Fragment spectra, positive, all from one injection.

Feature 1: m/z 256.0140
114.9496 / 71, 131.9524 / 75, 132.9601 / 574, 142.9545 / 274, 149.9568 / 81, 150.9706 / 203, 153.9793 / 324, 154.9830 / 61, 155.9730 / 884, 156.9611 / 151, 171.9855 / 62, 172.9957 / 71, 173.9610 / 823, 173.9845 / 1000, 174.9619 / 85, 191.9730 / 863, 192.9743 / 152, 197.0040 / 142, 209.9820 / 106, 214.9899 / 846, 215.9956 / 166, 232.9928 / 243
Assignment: Reads as inorganic or metal-containing ion. Retention time: 14.0 min.

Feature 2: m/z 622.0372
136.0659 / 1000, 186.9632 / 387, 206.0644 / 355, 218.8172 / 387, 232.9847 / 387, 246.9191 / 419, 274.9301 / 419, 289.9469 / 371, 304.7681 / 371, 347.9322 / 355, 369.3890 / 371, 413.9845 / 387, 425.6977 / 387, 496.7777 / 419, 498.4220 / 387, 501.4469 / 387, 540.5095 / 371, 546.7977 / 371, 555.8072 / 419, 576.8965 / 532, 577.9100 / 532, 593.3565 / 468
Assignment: Reads as inorganic or metal-containing ion. Retention time: 15.0 min.

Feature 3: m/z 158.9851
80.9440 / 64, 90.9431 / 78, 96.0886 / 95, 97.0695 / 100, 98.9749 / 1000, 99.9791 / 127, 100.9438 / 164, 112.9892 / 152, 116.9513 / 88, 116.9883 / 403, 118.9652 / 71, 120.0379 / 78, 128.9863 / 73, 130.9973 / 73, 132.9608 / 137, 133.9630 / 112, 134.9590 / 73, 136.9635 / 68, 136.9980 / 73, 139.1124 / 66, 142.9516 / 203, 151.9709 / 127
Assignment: Reads as inorganic or metal-containing ion. Retention time: 15.0 min.

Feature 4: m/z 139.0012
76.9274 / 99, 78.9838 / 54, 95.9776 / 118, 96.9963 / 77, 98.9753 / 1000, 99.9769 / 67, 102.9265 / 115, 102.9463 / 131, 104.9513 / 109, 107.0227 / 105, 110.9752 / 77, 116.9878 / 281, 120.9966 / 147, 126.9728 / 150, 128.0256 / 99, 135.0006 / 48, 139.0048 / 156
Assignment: Reads as inorganic or metal-containing ion. Retention time: 15.0 min.

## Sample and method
Mass spectrometer: maXis
Run type: pooled QC
Study: CalTech murine model autism study
Tags: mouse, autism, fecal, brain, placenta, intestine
